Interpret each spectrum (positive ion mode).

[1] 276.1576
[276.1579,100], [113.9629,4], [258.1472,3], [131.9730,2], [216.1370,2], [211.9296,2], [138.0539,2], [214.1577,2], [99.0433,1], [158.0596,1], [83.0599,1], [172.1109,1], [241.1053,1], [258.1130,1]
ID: Tentative composition C16H22NO3+. Estimated probability 0.72. Eluted at 99 s.
Annotated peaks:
276.1579 precursor
258.1472 C16H20NO2+
216.1370 C14H18NO+
214.1577 C15H20N+
172.1109 C12H14N+
158.0596 C10H8NO+
138.0539 C7H8NO2+
99.0433 C5H7O2+

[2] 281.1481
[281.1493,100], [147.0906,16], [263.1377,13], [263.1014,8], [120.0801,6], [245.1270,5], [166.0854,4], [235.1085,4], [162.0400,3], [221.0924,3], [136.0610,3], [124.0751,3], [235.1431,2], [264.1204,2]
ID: Tentative composition C14H21N2O4+. Estimated probability 0.55. Eluted at 120 s.
Annotated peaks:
281.1493 precursor
264.1204 C14H18NO4+
263.1377 C14H19N2O3+
245.1270 C14H17N2O2+
235.1431 C13H19N2O2+
166.0854 C9H12NO2+
147.0906 C9H11N2+
124.0751 C7H10NO+
120.0801 C8H10N+

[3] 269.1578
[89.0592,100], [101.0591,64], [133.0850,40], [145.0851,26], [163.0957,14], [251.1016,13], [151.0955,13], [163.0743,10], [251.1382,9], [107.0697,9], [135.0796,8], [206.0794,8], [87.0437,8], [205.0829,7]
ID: Formula candidates: C11H25O7+ 0.64. Top candidate: [M+H]+ of C11H24O7. If C11H25O7+: main product ions: 163.0957 C7H15O4+, 151.0955 C6H15O4+, 145.0851 C7H13O3+, 135.0796 C9H11O+, 133.0850 C6H13O3+, 107.0697 C4H11O3+, 101.0591 C5H9O2+, 89.0592 C4H9O2+, 87.0437 C4H7O2+. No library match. Eluted at 118 s.

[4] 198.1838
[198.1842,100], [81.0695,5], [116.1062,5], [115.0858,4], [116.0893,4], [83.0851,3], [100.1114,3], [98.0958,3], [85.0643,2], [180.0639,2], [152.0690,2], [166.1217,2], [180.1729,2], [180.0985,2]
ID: Likely formula C12H23NO ([M+H]+, ion C12H24NO+). Eluted at 123 s.

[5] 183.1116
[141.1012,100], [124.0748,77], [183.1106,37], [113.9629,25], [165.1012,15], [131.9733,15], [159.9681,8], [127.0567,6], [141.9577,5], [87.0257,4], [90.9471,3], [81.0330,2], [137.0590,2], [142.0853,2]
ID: Likely formula C9H14N2O2 ([M+H]+, ion C9H15N2O2+). Estimated probability 0.77. Eluted at 101 s.
Annotated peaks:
183.1106 precursor
165.1012 C9H13N2O+
141.1012 C7H13N2O+
124.0748 C7H10NO+

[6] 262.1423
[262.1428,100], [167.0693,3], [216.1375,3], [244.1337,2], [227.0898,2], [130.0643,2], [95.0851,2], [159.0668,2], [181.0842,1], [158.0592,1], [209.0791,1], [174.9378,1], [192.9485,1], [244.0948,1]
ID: Likely formula C15H19NO3 ([M+H]+, ion C15H20NO3+). Estimated probability 0.75. Eluted at 93 s.
Annotated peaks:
262.1428 precursor
216.1375 C14H18NO+
181.0842 C10H13O3+
167.0693 C9H11O3+
159.0668 C10H9NO+•
158.0592 C10H8NO+
130.0643 C9H8N+
95.0851 C7H11+

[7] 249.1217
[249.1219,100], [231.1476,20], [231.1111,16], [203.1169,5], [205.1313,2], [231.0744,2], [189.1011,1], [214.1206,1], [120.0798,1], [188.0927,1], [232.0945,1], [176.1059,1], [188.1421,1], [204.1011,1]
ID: Ion formula C13H17N2O3+; adduct and structure open. Estimated probability 0.92. Eluted at 99 s.
Annotated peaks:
249.1219 precursor
232.0945 C13H14NO3+
231.1111 C13H15N2O2+
205.1313 C12H17N2O+
204.1011 C12H14NO2+
203.1169 C12H15N2O+
189.1011 C11H13N2O+
176.1059 C11H14NO+
120.0798 C8H10N+

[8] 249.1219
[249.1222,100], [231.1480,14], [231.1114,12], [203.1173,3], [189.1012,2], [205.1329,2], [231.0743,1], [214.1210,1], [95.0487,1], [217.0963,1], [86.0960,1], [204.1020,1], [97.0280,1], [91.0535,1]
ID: Ion formula C13H17N2O3+; adduct and structure open. Estimated probability 0.92. Eluted at 93 s.
Annotated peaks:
249.1222 precursor
231.1114 C13H15N2O2+
217.0963 C12H13N2O2+
205.1329 C12H17N2O+
203.1173 C12H15N2O+
189.1012 C11H13N2O+
97.0280 C5H5O2+
95.0487 C6H7O+
91.0535 C7H7+
86.0960 C5H12N+

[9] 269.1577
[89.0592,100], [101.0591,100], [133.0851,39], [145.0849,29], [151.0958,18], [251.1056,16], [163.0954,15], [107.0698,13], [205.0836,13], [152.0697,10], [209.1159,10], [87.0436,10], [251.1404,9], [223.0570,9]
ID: Formula candidates: C11H25O7+ 0.62. Top candidate: [M+H]+ of C11H24O7. If C11H25O7+: fragments: 163.0954 C7H15O4+, 151.0958 C6H15O4+, 145.0849 C7H13O3+, 133.0851 C6H13O3+, 107.0698 C4H11O3+, 101.0591 C5H9O2+, 89.0592 C4H9O2+, 87.0436 C4H7O2+. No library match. Eluted at 107 s.

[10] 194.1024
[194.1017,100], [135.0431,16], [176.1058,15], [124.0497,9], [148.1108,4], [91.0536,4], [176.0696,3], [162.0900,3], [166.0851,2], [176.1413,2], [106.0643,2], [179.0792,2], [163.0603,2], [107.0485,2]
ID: Tentative composition C8H12N5O+. Eluted at 85 s.

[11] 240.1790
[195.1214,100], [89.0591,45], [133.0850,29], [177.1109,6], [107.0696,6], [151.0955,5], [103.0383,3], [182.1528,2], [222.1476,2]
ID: Likely 3,6,9,12-Tetraoxatetradecan-1-ol, CCOCCOCCOCCOCCO (C10H22O5, [M+NH4]+). Class: Organooxygen compounds. Estimated probability 0.73. Eluted at 82 s.
Possible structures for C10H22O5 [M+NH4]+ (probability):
0.73 3,6,9,12-Tetraoxatetradecan-1-ol, CCOCCOCCOCCOCCO
0.27 none of these
Annotated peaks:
195.1214 C8H19O5+
177.1109 C8H17O4+
151.0955 C6H15O4+ from *OCCOCCOCCO
107.0696 C4H11O3+ from *OCCOCCO
89.0591 C4H9O2+

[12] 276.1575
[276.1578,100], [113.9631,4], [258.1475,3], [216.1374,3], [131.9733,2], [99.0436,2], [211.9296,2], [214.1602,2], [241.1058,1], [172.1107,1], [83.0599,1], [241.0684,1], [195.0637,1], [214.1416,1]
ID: Tentative composition C16H22NO3+. Estimated probability 0.72. Eluted at 105 s.
Annotated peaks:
276.1578 precursor
258.1475 C16H20NO2+
216.1374 C14H18NO+
172.1107 C12H14N+
99.0436 C5H7O2+

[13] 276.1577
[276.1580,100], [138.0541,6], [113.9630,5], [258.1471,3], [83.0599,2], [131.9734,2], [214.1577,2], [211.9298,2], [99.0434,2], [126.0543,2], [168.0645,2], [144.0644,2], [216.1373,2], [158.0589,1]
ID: Tentative composition C16H22NO3+. Estimated probability 0.72. Eluted at 92 s.
Annotated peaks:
276.1580 precursor
258.1471 C16H20NO2+
216.1373 C14H18NO+
214.1577 C15H20N+
168.0645 C8H10NO3+
158.0589 C10H8NO+
144.0644 C6H10NO3+
138.0541 C7H8NO2+
126.0543 C6H8NO2+
99.0434 C5H7O2+

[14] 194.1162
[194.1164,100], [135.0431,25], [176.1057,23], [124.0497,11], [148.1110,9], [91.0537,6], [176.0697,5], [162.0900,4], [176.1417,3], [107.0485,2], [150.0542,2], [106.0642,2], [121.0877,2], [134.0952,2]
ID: Likely formula C11H15NO2 ([M+H]+, ion C11H16NO2+). Estimated probability 0.88. Eluted at 81 s.
Annotated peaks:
194.1164 precursor
176.1057 C11H14NO+
162.0900 C10H12NO+
150.0542 C8H8NO2+
148.1110 C10H14N+
135.0431 C8H7O2+
134.0952 C9H12N+
107.0485 C7H7O+
106.0642 C7H8N+
91.0537 C7H7+

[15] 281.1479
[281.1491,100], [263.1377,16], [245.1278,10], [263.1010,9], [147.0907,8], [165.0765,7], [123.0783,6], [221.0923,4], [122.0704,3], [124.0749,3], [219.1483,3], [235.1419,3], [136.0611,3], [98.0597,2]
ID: Likely formula C14H20N2O4 ([M+H]+, ion C14H21N2O4+). This scan alone may not settle the call. Estimated probability 0.73. Eluted at 113 s.
Annotated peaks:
281.1491 precursor
263.1377 C14H19N2O3+
235.1419 C13H19N2O2+
219.1483 C13H19N2O+
165.0765 C9H11NO2+•
147.0907 C9H11N2+
124.0749 C7H10NO+
98.0597 C5H8NO+

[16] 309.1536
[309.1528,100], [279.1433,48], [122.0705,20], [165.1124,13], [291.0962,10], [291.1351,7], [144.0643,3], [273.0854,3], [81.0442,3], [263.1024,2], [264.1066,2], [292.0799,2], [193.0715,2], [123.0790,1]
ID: Tentative composition C14H21N4O4+. This scan alone may not settle the call. Estimated probability 0.83. Eluted at 77 s.
Annotated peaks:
309.1528 precursor
279.1433 C13H19N4O3+
165.1124 C8H13N4+
144.0643 C6H10NO3+
122.0705 C6H8N3+
81.0442 C4H5N2+

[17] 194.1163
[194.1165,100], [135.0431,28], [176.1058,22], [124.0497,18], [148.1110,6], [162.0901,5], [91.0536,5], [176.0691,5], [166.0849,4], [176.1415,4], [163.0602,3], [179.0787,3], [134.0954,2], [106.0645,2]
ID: Likely formula C11H15NO2 ([M+H]+, ion C11H16NO2+). Estimated probability 0.89. Eluted at 87 s.
Annotated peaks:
194.1165 precursor
176.1058 C11H14NO+
166.0849 C9H12NO2+
162.0901 C10H12NO+
148.1110 C10H14N+
135.0431 C8H7O2+
134.0954 C9H12N+
106.0645 C7H8N+
91.0536 C7H7+

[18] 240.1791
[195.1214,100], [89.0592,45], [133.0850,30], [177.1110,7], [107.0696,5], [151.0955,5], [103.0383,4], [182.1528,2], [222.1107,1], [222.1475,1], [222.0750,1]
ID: Likely 3,6,9,12-Tetraoxatetradecan-1-ol, CCOCCOCCOCCOCCO (C10H22O5, [M+NH4]+). Estimated probability 0.73. Eluted at 94 s.
Possible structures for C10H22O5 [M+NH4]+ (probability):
0.73 3,6,9,12-Tetraoxatetradecan-1-ol, CCOCCOCCOCCOCCO
0.27 none of these
Annotated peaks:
195.1214 C8H19O5+
177.1110 C8H17O4+
151.0955 C6H15O4+ from *OCCOCCOCCO
107.0696 C4H11O3+ from *OCCOCCO
103.0383 C4H7O3+
89.0592 C4H9O2+

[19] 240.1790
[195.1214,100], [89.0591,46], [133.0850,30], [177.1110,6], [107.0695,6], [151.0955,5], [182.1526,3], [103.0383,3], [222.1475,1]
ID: Likely 3,6,9,12-Tetraoxatetradecan-1-ol, CCOCCOCCOCCOCCO (C10H22O5, [M+NH4]+). Estimated probability 0.73. Eluted at 88 s.
Possible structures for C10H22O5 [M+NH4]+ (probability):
0.73 3,6,9,12-Tetraoxatetradecan-1-ol, CCOCCOCCOCCOCCO
0.27 none of these
Annotated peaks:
195.1214 C8H19O5+
177.1110 C8H17O4+
151.0955 C6H15O4+ from *OCCOCCOCCO
107.0695 C4H11O3+ from *OCCOCCO
89.0591 C4H9O2+

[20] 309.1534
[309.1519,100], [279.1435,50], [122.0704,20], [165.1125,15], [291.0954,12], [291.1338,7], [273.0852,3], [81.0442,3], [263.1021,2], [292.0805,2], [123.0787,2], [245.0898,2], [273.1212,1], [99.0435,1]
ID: Tentative composition C14H21N4O4+. This scan alone may not settle the call. Estimated probability 0.83. Eluted at 83 s.
Annotated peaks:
309.1519 precursor
279.1435 C13H19N4O3+
165.1125 C8H13N4+
122.0704 C6H8N3+
81.0442 C4H5N2+

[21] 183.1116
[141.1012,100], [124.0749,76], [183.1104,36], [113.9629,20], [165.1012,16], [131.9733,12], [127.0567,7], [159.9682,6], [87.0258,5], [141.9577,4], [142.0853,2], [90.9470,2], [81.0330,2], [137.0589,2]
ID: Likely formula C9H14N2O2 ([M+H]+, ion C9H15N2O2+). Estimated probability 0.77. Eluted at 107 s.
Annotated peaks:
183.1104 precursor
165.1012 C9H13N2O+
141.1012 C7H13N2O+
124.0749 C7H10NO+

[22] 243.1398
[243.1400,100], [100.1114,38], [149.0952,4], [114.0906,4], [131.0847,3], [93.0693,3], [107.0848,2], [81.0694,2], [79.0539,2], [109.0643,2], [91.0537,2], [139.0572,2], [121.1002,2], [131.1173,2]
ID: By mass alone: 121.1002 C9H13+, 109.0643 C7H9O+, 107.0848 C8H11+, 93.0693 C7H9+, 81.0694 C6H9+, 79.0539 C6H7+. Formula: undetermined. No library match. Eluted at 84 s.

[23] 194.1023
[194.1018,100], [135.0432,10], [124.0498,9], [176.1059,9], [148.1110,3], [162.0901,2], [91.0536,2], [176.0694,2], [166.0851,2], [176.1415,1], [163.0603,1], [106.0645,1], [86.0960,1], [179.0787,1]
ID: Tentative composition C8H12N5O+. Eluted at 91 s.

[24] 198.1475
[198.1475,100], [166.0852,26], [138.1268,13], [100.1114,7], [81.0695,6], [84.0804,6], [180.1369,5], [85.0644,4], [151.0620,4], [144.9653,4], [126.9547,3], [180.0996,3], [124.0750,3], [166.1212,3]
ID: Ion formula C11H20NO2+; adduct and structure open. Estimated probability 0.97. Eluted at 93 s.
Annotated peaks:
198.1475 precursor
180.1369 C11H18NO+
166.1212 C10H16NO+
138.1268 C9H16N+
124.0750 C7H10NO+
100.1114 C6H14N+
85.0644 C5H9O+
84.0804 C5H10N+
81.0695 C6H9+

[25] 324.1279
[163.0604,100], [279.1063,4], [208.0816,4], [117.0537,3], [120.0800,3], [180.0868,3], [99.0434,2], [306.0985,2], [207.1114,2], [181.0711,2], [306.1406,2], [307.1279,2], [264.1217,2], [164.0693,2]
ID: Likely formula C13H17N5O5 ([M+H]+, ion C13H18N5O5+). Class: Purine nucleosides. Estimated probability 0.87. Eluted at 110 s.
Annotated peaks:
279.1063 C12H15N4O4+
163.0604 C7H7N4O+

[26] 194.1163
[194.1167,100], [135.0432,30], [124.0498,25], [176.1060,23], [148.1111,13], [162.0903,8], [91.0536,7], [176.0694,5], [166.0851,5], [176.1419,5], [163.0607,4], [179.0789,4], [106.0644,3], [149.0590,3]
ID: Likely formula C11H15NO2 ([M+H]+, ion C11H16NO2+). Estimated probability 0.88. Eluted at 93 s.
Annotated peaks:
194.1167 precursor
176.1060 C11H14NO+
166.0851 C9H12NO2+
162.0903 C10H12NO+
149.0590 C9H9O2+
148.1111 C10H14N+
135.0432 C8H7O2+
106.0644 C7H8N+
91.0536 C7H7+

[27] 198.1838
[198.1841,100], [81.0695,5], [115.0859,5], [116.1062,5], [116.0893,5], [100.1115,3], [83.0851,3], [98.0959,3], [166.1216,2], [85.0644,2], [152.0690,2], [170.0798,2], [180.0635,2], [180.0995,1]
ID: Likely formula C12H23NO ([M+H]+, ion C12H24NO+). Eluted at 117 s.

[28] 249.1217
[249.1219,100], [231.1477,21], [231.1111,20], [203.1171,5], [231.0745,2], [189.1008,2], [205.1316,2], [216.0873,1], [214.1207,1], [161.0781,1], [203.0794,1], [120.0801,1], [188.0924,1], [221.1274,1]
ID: Ion formula C13H17N2O3+; adduct and structure open. Estimated probability 0.92. Eluted at 106 s.
Annotated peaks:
249.1219 precursor
231.1111 C13H15N2O2+
221.1274 C12H17N2O2+
205.1316 C12H17N2O+
203.1171 C12H15N2O+
203.0794 C11H11N2O2+
189.1008 C11H13N2O+
120.0801 C8H10N+

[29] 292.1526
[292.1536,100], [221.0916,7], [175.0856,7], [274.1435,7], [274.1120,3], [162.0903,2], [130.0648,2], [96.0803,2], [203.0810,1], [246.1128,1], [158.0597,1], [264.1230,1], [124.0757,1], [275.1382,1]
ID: Tentative composition C16H22NO4+. The call may need more than this one scan. Eluted at 88 s.

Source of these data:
Source given for the study: environmental samples
MS platform: Q Exactive
Run details: bloom: 3; extract: PPL solid-phase extraction; material: seawater dissolved organic matter; setting: BEAST 2018 mesocosm experiment
Title: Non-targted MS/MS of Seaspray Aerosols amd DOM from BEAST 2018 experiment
